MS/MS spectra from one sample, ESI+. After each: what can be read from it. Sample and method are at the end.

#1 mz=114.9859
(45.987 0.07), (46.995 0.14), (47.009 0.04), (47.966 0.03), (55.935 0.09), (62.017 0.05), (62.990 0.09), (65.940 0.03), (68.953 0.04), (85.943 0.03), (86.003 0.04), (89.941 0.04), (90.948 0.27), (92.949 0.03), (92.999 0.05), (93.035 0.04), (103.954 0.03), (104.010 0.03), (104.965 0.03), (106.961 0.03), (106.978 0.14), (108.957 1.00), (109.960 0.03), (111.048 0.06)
Reads as inorganic or metal-containing ion. RT 215 s.

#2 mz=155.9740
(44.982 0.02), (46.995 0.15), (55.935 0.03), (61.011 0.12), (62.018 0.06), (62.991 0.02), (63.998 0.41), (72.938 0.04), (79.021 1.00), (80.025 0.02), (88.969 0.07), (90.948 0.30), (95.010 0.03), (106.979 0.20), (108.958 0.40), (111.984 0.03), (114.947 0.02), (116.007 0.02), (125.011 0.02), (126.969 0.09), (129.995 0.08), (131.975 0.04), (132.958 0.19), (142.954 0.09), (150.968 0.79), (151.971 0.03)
Reads as inorganic or metal-containing ion. RT 215 s.

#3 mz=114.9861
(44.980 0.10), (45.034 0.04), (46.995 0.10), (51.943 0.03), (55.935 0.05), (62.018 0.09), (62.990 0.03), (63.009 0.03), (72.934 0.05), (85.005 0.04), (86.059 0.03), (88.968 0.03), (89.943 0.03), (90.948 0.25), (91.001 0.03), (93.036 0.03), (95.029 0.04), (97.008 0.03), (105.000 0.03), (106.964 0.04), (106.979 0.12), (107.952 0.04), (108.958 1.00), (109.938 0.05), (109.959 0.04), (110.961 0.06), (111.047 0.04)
Reads as inorganic or metal-containing ion. RT 216 s.

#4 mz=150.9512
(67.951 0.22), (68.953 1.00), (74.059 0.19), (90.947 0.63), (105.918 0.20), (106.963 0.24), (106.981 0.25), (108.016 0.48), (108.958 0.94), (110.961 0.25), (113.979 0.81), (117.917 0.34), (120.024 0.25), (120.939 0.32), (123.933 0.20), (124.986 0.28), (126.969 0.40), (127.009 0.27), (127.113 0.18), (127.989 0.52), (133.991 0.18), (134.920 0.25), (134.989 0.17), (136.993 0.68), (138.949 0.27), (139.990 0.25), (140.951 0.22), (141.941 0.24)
Reads as inorganic or metal-containing ion. RT 216 s.

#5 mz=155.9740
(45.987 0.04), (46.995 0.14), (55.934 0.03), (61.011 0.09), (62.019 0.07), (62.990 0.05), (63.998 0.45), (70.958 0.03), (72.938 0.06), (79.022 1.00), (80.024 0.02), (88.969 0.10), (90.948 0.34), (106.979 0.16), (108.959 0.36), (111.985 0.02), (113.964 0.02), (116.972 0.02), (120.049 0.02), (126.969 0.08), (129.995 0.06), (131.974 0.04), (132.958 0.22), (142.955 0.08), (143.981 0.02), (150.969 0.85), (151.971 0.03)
Reads as inorganic or metal-containing ion. This scan alone may not settle the call. RT 216 s.

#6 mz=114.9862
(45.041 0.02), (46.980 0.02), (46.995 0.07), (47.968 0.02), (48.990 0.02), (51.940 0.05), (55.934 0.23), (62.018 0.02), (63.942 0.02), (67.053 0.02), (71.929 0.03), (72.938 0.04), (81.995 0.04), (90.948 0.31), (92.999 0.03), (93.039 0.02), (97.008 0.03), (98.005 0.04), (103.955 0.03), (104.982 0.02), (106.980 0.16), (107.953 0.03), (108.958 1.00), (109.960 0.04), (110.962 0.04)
Reads as inorganic or metal-containing ion. RT 217 s.

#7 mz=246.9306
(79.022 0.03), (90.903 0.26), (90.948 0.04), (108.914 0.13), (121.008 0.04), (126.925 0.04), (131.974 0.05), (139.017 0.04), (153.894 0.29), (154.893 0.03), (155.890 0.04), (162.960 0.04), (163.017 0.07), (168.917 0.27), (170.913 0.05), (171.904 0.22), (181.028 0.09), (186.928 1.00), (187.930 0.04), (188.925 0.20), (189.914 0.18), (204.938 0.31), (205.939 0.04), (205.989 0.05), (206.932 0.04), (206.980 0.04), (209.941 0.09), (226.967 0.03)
Reads as inorganic or metal-containing ion. RT 217 s.

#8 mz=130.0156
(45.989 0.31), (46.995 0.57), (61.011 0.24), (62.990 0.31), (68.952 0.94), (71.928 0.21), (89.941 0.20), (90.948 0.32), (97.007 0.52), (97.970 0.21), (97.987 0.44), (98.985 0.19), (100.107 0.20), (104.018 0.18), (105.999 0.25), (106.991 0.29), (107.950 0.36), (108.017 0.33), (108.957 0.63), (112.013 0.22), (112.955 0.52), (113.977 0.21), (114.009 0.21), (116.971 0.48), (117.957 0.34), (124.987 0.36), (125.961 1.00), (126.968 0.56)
Reads as inorganic or metal-containing ion. RT 218 s.

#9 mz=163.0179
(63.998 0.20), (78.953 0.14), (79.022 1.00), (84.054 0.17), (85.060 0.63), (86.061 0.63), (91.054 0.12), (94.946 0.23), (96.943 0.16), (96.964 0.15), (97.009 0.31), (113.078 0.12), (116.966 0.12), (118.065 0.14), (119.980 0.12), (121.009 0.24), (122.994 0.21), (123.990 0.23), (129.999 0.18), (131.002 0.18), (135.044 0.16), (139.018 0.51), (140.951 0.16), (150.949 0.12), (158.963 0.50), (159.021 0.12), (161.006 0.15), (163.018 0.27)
Mass differences fit C2H2O to 121.009. RT 218 s.

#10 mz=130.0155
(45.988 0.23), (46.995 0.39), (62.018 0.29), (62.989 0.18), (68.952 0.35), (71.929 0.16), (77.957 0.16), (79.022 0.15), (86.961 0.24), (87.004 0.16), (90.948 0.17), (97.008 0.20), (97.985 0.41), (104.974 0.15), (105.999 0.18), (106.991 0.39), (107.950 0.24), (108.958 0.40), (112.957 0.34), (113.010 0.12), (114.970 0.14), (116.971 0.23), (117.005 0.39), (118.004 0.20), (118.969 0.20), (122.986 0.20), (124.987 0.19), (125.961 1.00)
Reads as inorganic or metal-containing ion. This scan alone may not settle the call. RT 218 s.

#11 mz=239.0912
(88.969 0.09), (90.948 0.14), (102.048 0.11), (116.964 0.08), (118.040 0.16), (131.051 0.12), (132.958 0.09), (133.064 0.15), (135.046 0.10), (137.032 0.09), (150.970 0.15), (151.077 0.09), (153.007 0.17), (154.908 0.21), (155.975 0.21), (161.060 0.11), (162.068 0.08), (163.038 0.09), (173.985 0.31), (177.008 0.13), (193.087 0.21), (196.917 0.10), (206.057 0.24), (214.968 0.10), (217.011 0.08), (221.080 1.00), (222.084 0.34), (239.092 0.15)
Mass differences fit H2O to 221.080, CH2O2 to 193.087. Composition C12H15O5+; not identified further. This scan alone may not settle the call. RT 220 s.

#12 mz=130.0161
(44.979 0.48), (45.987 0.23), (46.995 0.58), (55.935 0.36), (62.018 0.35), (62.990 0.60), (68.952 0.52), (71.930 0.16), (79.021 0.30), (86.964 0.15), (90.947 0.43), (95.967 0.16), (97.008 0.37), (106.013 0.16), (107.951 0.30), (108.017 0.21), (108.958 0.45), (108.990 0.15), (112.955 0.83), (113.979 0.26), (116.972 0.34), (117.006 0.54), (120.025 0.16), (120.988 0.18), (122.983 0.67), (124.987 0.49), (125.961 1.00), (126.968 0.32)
Reads as inorganic or metal-containing ion. RT 220 s.

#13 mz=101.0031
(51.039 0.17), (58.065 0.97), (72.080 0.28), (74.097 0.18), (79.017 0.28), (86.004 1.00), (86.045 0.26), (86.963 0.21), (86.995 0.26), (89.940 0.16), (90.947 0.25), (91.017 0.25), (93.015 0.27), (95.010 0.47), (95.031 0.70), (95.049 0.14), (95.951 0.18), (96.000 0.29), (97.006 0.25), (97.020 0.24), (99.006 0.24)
Unassigned. RT 222 s.

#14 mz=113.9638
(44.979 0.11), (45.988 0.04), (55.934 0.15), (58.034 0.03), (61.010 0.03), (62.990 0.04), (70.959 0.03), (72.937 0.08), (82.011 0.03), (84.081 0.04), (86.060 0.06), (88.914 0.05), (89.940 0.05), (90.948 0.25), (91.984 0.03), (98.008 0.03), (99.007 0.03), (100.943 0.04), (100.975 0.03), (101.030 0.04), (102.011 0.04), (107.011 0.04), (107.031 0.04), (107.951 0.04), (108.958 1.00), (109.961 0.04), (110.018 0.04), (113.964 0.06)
Reads as inorganic or metal-containing ion. RT 223 s.

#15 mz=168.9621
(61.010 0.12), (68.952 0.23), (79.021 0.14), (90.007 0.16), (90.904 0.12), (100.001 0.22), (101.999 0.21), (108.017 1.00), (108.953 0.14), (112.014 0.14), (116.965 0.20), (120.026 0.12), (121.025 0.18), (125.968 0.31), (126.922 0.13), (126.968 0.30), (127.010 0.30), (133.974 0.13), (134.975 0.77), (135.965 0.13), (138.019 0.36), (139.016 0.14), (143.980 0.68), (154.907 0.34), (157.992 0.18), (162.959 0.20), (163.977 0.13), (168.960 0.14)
Mass differences fit H2S to 134.975. RT 223 s.

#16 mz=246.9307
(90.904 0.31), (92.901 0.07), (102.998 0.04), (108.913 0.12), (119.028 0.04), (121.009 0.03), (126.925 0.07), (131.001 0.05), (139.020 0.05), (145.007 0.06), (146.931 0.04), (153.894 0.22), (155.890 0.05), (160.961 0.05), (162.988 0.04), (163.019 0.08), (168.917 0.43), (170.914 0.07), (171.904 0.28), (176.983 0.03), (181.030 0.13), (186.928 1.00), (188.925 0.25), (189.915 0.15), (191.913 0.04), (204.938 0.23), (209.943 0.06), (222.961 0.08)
Reads as inorganic or metal-containing ion. RT 225 s.

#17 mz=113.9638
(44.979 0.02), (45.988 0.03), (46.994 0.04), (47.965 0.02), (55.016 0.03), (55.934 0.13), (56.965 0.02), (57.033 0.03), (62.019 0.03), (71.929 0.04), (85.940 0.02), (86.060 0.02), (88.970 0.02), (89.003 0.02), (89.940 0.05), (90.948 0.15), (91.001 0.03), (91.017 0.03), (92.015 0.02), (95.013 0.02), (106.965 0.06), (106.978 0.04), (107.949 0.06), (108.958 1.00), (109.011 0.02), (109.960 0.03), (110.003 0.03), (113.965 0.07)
Reads as inorganic or metal-containing ion. RT 226 s.

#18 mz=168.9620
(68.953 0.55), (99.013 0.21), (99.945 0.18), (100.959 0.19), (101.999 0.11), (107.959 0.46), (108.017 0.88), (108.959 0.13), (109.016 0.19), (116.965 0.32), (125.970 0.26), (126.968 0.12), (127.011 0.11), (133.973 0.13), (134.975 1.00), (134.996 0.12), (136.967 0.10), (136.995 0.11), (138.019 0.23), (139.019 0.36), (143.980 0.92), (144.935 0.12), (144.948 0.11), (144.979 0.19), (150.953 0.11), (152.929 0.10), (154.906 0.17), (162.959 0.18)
Mass differences fit H2O to 150.953, H2S to 134.975. Tentative composition C3H5O4S2+. Some main peaks are unassigned, so the spectrum may be mixed. RT 226 s.

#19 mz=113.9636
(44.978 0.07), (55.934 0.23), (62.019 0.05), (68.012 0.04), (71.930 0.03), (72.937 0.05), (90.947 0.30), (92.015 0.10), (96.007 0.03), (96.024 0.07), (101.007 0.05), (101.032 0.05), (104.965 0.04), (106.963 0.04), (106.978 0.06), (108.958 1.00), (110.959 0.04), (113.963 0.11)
Reads as inorganic or metal-containing ion. RT 227 s.

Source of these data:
Species: Stereospermum acuminatissimum
Study design: Dereplication of iridoid-type compounds in an extract of Stereospermum acuminatissimum using GNPS molecular networking.
Study: extraction of irridoids from stereospermum genus.
Accession: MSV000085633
